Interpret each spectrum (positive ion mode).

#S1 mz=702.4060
Main peaks (>15%) | 83.0497 [C5H7O+] 88.0763 [C4H10NO+] 101.0601 [C5H9O2+] 174.1126 [C8H16NO3+] 175.1161
Other peaks (<15%) | 55.0549 84.0532 89.0798 98.0969 [C6H12N+] 102.0633 115.0992 116.0710 [C5H10NO2+] 127.0758 [C7H11O2+] 145.0863 [C7H13O3+ (*C1CC(C)(O)C(O)C(C)O1)] 146.0897 156.1024 [C8H14NO2+] 640.3093
Annotation: Likely Turimycin, COC1C(O)CC(=O)OC(C)CC=CC=CC(O)C(C)CC(CC=O)C1OC1OC(C)C(OC2CC(C)(O)C(O)C(C)O2)C(N(C)C)C1O (C35H59NO13, [M+H]+). Confidence 0.76. It comes off at 229 s.
Ranked candidates for C35H59NO13 [M+H]+: 0.76 Turimycin, COC1C(O)CC(=O)OC(C)CC=CC=CC(O)C(C)CC(CC=O)C1OC1OC(C)C(OC2CC(C)(O)C(O)C(C)O2)C(N(C)C)C1O; 0.24 none of these

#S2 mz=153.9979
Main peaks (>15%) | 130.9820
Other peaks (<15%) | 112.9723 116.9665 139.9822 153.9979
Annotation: Likely inorganic or metal-containing ion. Confidence 0.80. It comes off at 229 s.

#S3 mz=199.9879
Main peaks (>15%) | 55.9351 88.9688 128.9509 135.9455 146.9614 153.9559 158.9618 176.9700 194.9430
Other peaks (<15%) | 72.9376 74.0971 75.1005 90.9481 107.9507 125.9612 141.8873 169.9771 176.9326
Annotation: Likely inorganic or metal-containing ion. Confidence 0.80. It comes off at 230 s.

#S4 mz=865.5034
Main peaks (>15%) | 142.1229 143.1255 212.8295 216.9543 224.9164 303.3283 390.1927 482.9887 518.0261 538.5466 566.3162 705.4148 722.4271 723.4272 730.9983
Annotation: Best ion formula, uncertain: C43H74N2NaO14+. Much of the strong signal is not assigned to this ion. It comes off at 233 s.

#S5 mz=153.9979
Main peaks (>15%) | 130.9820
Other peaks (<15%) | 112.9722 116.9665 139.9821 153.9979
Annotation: Likely inorganic or metal-containing ion. Confidence 0.80. It comes off at 235 s.

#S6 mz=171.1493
Main peaks (>15%) | 72.0450 [C3H6NO+] 83.0860 [C6H11+] 89.0714 [C3H9N2O+] 148.9770 171.1492 [C9H19N2O+ (precursor)]
Other peaks (<15%) | 55.0549 [C4H7+] 72.9377 89.9403 97.0083 100.1126 [C6H14N+] 107.9504 113.1077 [C6H13N2+] 125.9612 126.9559 128.9506 130.9665 142.1464 143.0859
Annotation: Likely formula C9H18N2O ([M+H]+, ion C9H19N2O+). Confidence 0.87. It comes off at 235 s.
Ranked candidates for C9H18N2O [M+H]+: 0.49 3-Cyclohexyl-1,1-dimethylurea, CN(C)C(=O)NC1CCCCC1; 0.51 none of these

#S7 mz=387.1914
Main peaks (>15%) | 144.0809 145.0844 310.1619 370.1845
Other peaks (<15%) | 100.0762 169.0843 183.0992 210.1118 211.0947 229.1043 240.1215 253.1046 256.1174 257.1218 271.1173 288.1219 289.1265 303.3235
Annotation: Ion formula C21H27N2O5+; adduct and structure open. A better scan would help confirm this. Much of the strong signal is not assigned to this ion. It comes off at 238 s.

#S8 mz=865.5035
Main peaks (>15%) | 142.1224 [C8H16NO+] 721.4244 [C36H62N2NaO11+] 865.5046 [C43H74N2NaO14+ (precursor)]
Other peaks (<15%) | 149.1431 389.1923 [C17H29N2O8+] 391.2095 [C20H32NaO6+] 441.0655 564.3121
Annotation: Tentatively Spiramycin, COC1C(O)CC(=O)OC(C)CC=CC=CC(OC2CCC(N(C)C)C(C)O2)C(C)CC(CC=O)C1OC1OC(C)C(OC2CC(C)(O)C(O)C(C)O2)C(N(C)C)C1O (C43H74N2O14, [M+Na]+). Class: Organooxygen compounds. Confidence 0.67. It comes off at 238 s.
Ranked candidates for C43H74N2O14 [M+Na]+: 0.67 Spiramycin, COC1C(O)CC(=O)OC(C)CC=CC=CC(OC2CCC(N(C)C)C(C)O2)C(C)CC(CC=O)C1OC1OC(C)C(OC2CC(C)(O)C(O)C(C)O2)C(N(C)C)C1O; 0.06 COC1C(O)OC(=O)OC(C)CC=CC=CC(OC2CCC(N(C)C)C(C)O2)C(C)CC(CC=O)C1OC1OC(C)C(OC2CC(C)(O)C(O)C(C)O2)C(N(C)C)C1C; 0.03 COC1C(O)CC(=O)OC(C)CC=CC=CC(OC2CCC(N(C)C)C(O)O2)C(C)CC(CC=O)C1OC1OC(C)C(OC2CC(C)(C)C(O)C(C)O2)C(N(C)C)C1O; 0.03 COC1C(O)CC(=O)OC(C)CC2OC2C=CC(OC2CCC(N(C)C)C(C)O2)C(C)CC(CC=O)C1OC1CC(N(C)C)C(OC2CC(C)(O)C(O)C(C)O2)C(C)O1 (in silico); 0.03 COC1C(O)CC(=O)OC(C)CC=CC2OC2C(OC2CCC(N(C)C)C(C)O2)C(C)CC(CC=O)C1OC1CC(N(C)C)C(OC2CC(C)(O)C(O)C(C)O2)C(C)O1 (in silico); 0.18 none of these

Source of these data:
Instrument: Q Exactive HF
Preparation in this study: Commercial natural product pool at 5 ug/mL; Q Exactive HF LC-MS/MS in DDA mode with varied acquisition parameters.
This injection: material: commercial natural products pool; dose: 5 ug/mL; method: DDA, monoisotopic selection off
Title: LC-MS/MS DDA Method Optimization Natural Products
